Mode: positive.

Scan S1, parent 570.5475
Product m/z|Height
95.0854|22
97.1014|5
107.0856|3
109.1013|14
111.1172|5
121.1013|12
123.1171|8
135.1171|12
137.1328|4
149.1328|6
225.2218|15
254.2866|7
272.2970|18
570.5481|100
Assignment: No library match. No confident formula. Low-mass fragments fit 149.1328 C11H17+, 137.1328 C10H17+, 135.1171 C10H15+, 123.1171 C9H15+, 121.1013 C9H13+, 111.1172 C8H15+, 109.1013 C8H13+, 107.0856 C8H11+, 97.1014 C7H13+, 95.0854 C7H11+. Observed at 929 s.

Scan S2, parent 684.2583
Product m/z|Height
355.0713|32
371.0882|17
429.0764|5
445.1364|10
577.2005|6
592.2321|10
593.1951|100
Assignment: Likely siloxane background ion. A better scan would help confirm this. Estimated probability 0.93. Observed at 996 s.

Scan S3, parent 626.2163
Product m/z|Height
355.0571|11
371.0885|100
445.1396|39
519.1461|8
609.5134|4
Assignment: Likely siloxane background ion. A better scan would help confirm this. Estimated probability 0.93. Observed at 984 s.

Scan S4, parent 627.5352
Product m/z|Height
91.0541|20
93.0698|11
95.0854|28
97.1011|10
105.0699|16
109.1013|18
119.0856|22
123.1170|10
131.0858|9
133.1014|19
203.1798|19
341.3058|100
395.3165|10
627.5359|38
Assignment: Best ion formula, uncertain: C41H71O4+. Observed at 1022 s.
Fragment ions: 627.5359 precursor; 395.3165 C24H43O4+; 341.3058 C21H41O3+; 203.1798 C15H23+; 133.1014 C10H13+; 131.0858 C10H11+; 123.1170 C9H15+; 119.0856 C9H11+; 109.1013 C8H13+; 105.0699 C8H9+; 97.1011 C7H13+; 95.0854 C7H11+; 93.0698 C7H9+; 91.0541 C7H7+

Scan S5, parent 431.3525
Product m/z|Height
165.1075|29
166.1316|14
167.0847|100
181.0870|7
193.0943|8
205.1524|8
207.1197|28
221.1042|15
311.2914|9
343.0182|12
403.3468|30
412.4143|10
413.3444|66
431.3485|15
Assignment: Ion formula C28H47O3+; adduct and structure open. A better scan would help confirm this. Observed at 950 s.

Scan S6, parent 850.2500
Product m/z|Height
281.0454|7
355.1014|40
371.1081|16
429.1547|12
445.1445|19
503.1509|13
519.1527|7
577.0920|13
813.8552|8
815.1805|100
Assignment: Likely siloxane background ion. A better scan would help confirm this. Estimated probability 0.93. Observed at 941 s.

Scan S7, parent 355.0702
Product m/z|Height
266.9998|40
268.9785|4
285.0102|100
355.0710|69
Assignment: Likely siloxane background ion. Estimated probability 0.95. Observed at 945 s.

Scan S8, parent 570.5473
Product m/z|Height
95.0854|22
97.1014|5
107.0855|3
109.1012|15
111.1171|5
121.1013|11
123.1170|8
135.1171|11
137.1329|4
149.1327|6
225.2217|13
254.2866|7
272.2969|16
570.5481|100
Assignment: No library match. No confident formula. Low-mass fragments fit 149.1327 C11H17+, 137.1329 C10H17+, 135.1171 C10H15+, 123.1170 C9H15+, 121.1013 C9H13+, 111.1171 C8H15+, 109.1012 C8H13+, 107.0855 C8H11+, 97.1014 C7H13+, 95.0854 C7H11+. Observed at 954 s.

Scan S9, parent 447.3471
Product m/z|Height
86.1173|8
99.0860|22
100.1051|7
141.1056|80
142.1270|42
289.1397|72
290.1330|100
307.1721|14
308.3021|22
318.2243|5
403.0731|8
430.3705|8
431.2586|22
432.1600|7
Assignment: Best ion formula, uncertain: C28H47O4+. Some main peaks are unassigned, so the spectrum may be mixed. Observed at 942 s.

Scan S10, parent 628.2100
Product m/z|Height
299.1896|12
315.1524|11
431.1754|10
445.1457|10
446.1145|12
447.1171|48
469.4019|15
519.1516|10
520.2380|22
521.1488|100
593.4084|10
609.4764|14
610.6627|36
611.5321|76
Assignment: Likely siloxane background ion. A better scan would help confirm this. Estimated probability 0.93. Observed at 959 s.

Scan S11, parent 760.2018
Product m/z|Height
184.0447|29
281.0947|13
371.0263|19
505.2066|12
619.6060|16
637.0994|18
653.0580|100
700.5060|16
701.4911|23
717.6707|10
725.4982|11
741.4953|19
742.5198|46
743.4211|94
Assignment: Likely siloxane background ion. A better scan would help confirm this. Estimated probability 0.93. Observed at 999 s.

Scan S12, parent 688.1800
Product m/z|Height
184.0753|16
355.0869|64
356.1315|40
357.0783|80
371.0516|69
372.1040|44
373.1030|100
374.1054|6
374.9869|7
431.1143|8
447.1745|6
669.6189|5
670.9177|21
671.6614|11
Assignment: Likely siloxane background ion. A better scan would help confirm this. Estimated probability 0.93. Observed at 975 s.

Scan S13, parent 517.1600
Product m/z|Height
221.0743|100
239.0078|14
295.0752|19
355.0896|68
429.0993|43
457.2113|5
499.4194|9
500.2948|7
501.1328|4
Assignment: Likely siloxane background ion. A better scan would help confirm this. Estimated probability 0.93. Observed at 938 s.

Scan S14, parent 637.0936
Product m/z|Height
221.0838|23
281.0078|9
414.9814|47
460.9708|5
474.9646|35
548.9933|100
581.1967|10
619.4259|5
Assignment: Likely siloxane background ion. A better scan would help confirm this. Estimated probability 0.93. Observed at 999 s.

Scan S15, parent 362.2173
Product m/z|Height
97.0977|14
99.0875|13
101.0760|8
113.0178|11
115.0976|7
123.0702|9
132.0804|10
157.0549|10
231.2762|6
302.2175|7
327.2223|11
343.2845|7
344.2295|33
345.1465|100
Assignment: Ion formula C17H32NO7+; adduct and structure open. A better scan would help confirm this. Observed at 933 s.

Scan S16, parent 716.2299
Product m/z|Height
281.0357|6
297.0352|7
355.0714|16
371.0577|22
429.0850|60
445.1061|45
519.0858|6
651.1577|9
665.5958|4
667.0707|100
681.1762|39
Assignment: Likely siloxane background ion. A better scan would help confirm this. Estimated probability 0.93. Observed at 916 s.

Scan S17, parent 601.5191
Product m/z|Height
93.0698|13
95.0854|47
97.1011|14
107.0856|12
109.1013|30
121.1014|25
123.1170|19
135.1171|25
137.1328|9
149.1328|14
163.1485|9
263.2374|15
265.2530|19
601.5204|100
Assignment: Ion C39H69O4+, likely [M+H-H2O]+ of C39H70O5; structure open. Estimated probability 0.84. Observed at 921 s.
Fragment ions: 601.5204 precursor; 265.2530 C18H33O+; 263.2374 C18H31O+; 163.1485 C12H19+; 149.1328 C11H17+; 137.1328 C10H17+; 135.1171 C10H15+; 123.1170 C9H15+; 121.1014 C9H13+; 109.1013 C8H13+; 107.0856 C8H11+; 97.1011 C7H13+; 95.0854 C7H11+; 93.0698 C7H9+

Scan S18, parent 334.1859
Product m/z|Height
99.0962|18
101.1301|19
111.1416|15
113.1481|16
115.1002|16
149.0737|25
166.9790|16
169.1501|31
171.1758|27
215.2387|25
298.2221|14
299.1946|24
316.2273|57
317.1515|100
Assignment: Best ion formula, uncertain: C15H28NO7+. A better scan would help confirm this. Observed at 932 s.

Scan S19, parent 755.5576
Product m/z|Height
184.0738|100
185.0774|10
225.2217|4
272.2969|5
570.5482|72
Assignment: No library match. Tentative formulas, best first: C45H75N2O7+ 0.17. Observed at 947 s.

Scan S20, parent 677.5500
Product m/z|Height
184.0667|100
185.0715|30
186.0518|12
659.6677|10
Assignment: Likely inorganic or metal-containing ion. A better scan would help confirm this. Estimated probability 0.77. Observed at 958 s.

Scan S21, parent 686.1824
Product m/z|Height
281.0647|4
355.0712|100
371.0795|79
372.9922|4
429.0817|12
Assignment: Likely siloxane background ion. Estimated probability 0.95. Observed at 961 s.

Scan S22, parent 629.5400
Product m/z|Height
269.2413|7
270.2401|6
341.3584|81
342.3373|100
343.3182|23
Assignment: Best ion formula, uncertain: C41H71O4+. The selected precursor is its M+2 isotope peak. Observed at 1020 s.

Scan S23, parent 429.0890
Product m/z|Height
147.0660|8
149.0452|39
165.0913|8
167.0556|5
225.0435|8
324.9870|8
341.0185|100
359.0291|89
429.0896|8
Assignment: Likely siloxane background ion. Estimated probability 0.95. Observed at 980 s.

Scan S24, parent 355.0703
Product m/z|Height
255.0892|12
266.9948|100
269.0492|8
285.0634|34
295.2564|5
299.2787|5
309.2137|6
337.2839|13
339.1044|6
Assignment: Likely siloxane background ion. A better scan would help confirm this. Estimated probability 0.93. Observed at 977 s.

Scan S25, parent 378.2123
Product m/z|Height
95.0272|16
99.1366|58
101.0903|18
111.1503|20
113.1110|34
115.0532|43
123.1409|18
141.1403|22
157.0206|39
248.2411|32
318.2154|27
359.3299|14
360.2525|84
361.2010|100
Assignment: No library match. No confident formula. Observed at 918 s.

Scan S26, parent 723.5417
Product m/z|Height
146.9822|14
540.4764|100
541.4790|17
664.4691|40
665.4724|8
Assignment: Tentatively the lipid SM 34:2;O2 (C39H77N2O6P, [M+Na]+). Estimated probability 0.54. Observed at 976 s.
Fragment ions: 664.4691 C36H68NNaO6P+ loss of C3H9N; 146.9822 C2H5NaO4P+

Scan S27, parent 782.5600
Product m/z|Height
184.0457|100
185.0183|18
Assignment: Best ion formula, uncertain: C44H79NO8P+. The selected precursor is its M+2 isotope peak. Observed at 1010 s.

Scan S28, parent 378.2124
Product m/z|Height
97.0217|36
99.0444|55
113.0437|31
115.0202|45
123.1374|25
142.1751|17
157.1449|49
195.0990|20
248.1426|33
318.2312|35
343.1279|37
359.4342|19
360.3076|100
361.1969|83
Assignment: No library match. No confident formula. Low-mass fragments fit 157.1449 C7H17N4+, 99.0444 C5H7O2+. Observed at 1008 s.

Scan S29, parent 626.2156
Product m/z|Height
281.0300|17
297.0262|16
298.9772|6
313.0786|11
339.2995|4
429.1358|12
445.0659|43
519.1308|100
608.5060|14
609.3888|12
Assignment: Likely siloxane background ion. A better scan would help confirm this. Estimated probability 0.93. Observed at 956 s.

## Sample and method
MS platform: LTQ Velos ETD
Preparation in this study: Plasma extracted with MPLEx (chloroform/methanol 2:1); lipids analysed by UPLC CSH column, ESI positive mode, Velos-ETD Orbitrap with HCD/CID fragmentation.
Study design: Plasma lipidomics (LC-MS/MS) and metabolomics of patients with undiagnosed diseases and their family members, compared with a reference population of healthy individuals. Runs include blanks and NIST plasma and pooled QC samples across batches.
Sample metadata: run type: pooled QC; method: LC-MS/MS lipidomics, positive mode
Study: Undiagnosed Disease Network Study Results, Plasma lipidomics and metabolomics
